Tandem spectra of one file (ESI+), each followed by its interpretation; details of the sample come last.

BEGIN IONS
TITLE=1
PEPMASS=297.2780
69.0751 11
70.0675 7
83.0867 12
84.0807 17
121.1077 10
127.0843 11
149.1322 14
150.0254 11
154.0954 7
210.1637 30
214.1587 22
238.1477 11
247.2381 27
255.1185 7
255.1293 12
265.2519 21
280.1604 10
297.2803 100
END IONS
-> Precursor loses CH4O to 265.2519. By mass alone: 84.0807 C5H10N+. No formula scored well. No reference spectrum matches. It comes off at 4.8 min.

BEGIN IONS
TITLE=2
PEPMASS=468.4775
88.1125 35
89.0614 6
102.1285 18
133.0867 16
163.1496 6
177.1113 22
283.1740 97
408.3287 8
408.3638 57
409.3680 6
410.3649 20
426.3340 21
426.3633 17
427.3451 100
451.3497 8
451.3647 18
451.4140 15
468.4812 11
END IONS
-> By mass alone: 133.0867 C6H13O3+, 102.1285 C6H16N+, 88.1125 C5H14N+. No formula scored well. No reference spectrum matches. It comes off at 5.0 min.

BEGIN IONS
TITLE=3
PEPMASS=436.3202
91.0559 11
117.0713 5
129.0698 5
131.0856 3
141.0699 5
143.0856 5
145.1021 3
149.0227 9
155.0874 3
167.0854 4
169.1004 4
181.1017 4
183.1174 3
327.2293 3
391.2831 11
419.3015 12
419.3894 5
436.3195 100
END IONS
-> By mass alone: 169.1004 C13H13+, 145.1021 C11H13+, 143.0856 C11H11+, 141.0699 C11H9+, 131.0856 C10H11+, 129.0698 C10H9+. No formula scored well. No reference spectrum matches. It comes off at 4.9 min.

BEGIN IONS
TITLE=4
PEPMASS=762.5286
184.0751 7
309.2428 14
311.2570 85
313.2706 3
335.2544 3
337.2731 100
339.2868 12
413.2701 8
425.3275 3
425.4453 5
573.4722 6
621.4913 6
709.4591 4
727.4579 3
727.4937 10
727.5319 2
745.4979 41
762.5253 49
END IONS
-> Main product ions: 745.4979 C40H74O10P+, 727.4937 C40H72O9P+, 413.2701 C26H37O4+, 337.2731 C21H37O3+, 311.2570 C19H35O3+, 309.2428 C19H33O3+. Best ion formula, uncertain: C40H77NO10P+. It comes off at 4.5 min.

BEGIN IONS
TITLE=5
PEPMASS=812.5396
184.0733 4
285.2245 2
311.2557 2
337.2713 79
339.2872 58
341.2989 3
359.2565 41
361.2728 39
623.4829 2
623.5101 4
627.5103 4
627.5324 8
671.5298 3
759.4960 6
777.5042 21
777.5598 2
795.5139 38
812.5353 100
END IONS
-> Precursor loses NH3 to 795.5139, H2O + NH3 to 777.5042. No formula scored well. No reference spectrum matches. It comes off at 4.7 min.

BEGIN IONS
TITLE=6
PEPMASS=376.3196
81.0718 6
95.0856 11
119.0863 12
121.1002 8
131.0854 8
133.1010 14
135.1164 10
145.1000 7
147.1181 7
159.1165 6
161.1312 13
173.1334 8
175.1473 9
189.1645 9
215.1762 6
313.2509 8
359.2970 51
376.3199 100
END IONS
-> Main product ions: 133.1010 C10H13+, 119.0863 C9H11+, 95.0856 C7H11+. The ion is C24H42NO2+. Estimated probability 0.98. It comes off at 4.6 min.

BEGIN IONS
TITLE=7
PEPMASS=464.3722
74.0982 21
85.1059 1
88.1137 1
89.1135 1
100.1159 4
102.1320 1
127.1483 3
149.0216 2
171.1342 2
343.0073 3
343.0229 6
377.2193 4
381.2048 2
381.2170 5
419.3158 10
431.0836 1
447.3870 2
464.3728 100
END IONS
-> Precursor loses C2H7N to 419.3158. Best ion formula, uncertain: C28H50NO4+. A better scan would help confirm this. It comes off at 4.8 min.

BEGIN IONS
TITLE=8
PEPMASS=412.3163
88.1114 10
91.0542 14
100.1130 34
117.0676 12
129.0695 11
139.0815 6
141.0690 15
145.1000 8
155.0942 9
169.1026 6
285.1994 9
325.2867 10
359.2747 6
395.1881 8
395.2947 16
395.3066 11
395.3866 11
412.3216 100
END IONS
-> By mass alone: 141.0690 C11H9+, 129.0695 C10H9+, 100.1130 C6H14N+, 91.0542 C7H7+, 88.1114 C5H14N+. No formula scored well. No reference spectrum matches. It comes off at 4.9 min.

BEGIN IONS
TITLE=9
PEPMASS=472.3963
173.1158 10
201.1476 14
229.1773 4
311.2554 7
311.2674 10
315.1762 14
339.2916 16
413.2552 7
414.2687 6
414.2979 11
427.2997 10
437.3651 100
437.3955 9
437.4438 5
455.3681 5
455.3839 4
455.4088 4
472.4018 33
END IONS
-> Assigned ions: 437.3651 C27H49O4+, 201.1476 C11H21O3+. Best ion formula, uncertain: C27H54NO5+. It comes off at 4.8 min.

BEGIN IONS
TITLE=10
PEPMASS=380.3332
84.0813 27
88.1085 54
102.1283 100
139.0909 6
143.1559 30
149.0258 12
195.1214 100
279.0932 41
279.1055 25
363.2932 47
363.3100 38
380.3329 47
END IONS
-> By mass alone: 102.1283 C6H16N+, 84.0813 C5H10N+. No formula scored well. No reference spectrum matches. It comes off at 4.9 min.

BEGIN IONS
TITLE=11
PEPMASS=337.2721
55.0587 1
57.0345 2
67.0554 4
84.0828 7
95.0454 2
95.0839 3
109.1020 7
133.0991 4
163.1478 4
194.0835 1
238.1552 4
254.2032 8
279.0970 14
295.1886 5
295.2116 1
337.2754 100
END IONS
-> Fragment formulas: 163.1478 C12H19+, 109.1020 C8H13+. Best ion formula, uncertain: C21H37O3+. It comes off at 4.5 min.

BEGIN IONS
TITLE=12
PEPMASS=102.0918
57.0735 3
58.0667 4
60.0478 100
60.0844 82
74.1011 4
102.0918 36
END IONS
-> Best ion formula, uncertain: C5H12NO+. It comes off at 4.4 min.

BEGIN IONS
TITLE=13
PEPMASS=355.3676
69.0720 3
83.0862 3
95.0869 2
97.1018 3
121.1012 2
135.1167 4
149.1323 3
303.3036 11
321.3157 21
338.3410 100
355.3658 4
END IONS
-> Best ion formula, uncertain: C22H47N2O+. Estimated probability 0.81. It comes off at 4.5 min.

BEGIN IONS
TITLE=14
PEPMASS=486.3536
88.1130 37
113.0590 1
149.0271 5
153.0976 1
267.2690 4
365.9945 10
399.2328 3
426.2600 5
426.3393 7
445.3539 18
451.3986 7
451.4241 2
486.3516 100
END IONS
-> By mass alone: 88.1130 C5H14N+. Candidate ion formulas, none certain: C30H48NO4+ (52% of fragment height). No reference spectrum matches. It comes off at 4.4 min.

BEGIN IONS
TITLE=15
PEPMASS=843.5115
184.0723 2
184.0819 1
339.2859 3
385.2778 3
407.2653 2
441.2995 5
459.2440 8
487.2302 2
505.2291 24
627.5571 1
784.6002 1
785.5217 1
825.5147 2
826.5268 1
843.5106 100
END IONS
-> The ion is C46H77NaO10P+. It comes off at 5.0 min.

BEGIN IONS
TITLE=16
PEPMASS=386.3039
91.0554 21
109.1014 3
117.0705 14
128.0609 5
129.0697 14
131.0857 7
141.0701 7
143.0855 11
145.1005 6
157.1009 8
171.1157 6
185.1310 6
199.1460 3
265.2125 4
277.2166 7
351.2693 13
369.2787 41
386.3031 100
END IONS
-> Precursor loses NH3 to 369.2787, H2O + NH3 to 351.2693. Peaks explained: 369.2787 C25H37O2+, 351.2693 C25H35O+, 157.1009 C12H13+, 143.0855 C11H11+, 129.0697 C10H9+, 117.0705 C9H9+. Best ion formula, uncertain: C25H40NO2+. Estimated probability 0.79. It comes off at 4.6 min.

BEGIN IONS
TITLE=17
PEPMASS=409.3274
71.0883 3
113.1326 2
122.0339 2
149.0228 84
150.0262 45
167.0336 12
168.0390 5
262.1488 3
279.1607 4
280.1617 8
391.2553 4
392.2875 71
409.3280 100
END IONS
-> Best ion formula, uncertain: C23H46NaO4+. Another ion of the same compound would help confirm this. It comes off at 4.6 min.

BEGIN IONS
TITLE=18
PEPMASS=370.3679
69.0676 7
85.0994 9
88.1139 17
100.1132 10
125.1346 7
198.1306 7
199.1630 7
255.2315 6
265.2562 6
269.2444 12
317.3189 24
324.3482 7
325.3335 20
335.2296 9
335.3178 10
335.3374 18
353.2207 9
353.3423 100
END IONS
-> Precursor loses NH3 to 353.3423. Fragments: 353.3423 C23H45O2+, 317.3189 C23H41+. Best ion formula, uncertain: C23H48NO2+. Estimated probability 0.54. It comes off at 4.6 min.

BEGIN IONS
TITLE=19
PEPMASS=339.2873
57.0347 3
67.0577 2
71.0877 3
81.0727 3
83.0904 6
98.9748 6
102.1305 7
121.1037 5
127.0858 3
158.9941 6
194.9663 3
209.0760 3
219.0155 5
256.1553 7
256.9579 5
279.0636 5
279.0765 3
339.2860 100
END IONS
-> No formula scored well. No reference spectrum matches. It comes off at 5.0 min.

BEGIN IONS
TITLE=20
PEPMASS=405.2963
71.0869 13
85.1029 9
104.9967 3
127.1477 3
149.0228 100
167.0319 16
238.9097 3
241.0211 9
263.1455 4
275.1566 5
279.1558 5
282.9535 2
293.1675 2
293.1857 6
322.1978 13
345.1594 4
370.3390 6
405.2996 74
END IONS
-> Ion C25H41O4+, likely [M+H]+ of C25H40O4; structure open. Likely class: Benzene and substituted derivatives. A better scan would help confirm this. Estimated probability 0.89. It comes off at 4.4 min.
Ranked candidates for C25H40O4 [M+H]+: 2-(15-methylhexadecoxycarbonyl)benzoic acid, CC(C)CCCCCCCCCCCCCCOC(=O)c1ccccc1C(=O)O: 0.09; 2-(14-methylhexadecoxycarbonyl)benzoic acid, CCC(C)CCCCCCCCCCCCCOC(=O)c1ccccc1C(=O)O: 0.04; CC(C)CCCCCCOC(=O)c1ccccc1C(=O)OCCCCCC(C)C: 0.04; 2-heptadecoxycarbonylbenzoic acid, CCCCCCCCCCCCCCCCCOC(=O)c1ccccc1C(=O)O: 0.03; something else: 0.80

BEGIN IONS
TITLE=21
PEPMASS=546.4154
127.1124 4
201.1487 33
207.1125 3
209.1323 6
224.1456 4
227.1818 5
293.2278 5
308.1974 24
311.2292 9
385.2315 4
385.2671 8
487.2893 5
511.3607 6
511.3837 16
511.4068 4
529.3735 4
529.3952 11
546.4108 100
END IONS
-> By mass alone: 127.1124 C8H15O+. No formula scored well. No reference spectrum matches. It comes off at 4.8 min.

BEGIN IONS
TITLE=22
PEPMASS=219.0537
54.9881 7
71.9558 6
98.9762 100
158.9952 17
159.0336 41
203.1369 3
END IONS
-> Likely metal adduct ion. Estimated probability 0.60. It comes off at 4.5 min.

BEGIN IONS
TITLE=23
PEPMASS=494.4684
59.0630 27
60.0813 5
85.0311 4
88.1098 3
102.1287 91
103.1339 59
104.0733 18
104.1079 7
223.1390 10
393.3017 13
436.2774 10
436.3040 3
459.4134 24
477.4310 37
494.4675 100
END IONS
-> By mass alone: 104.1079 C5H14NO+, 102.1287 C6H16N+, 60.0813 C3H10N+. No formula scored well. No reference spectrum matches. It comes off at 4.6 min.

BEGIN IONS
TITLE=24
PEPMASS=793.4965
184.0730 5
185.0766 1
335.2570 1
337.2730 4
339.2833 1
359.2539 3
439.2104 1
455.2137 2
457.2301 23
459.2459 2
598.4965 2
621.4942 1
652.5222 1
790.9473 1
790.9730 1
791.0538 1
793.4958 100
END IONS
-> Best ion formula, uncertain: C42H75NaO10P+. Estimated probability 0.74. It comes off at 4.7 min.

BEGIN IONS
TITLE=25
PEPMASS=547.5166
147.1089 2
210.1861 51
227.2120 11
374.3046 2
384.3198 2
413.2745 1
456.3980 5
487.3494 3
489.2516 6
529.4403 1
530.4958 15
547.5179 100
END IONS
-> Candidate ion formulas, none certain: C35H67N2O2+ (49% of fragment height). Under C35H67N2O2+: fragments: 530.4958 C35H64NO2+, 227.2120 C13H27N2O+, 210.1861 C13H24NO+. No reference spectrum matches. It comes off at 4.9 min.

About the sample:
Organism: Mus musculus
Health: diabetic
Material: kidney
Genotype: db/db
Enos background: +/+
Project: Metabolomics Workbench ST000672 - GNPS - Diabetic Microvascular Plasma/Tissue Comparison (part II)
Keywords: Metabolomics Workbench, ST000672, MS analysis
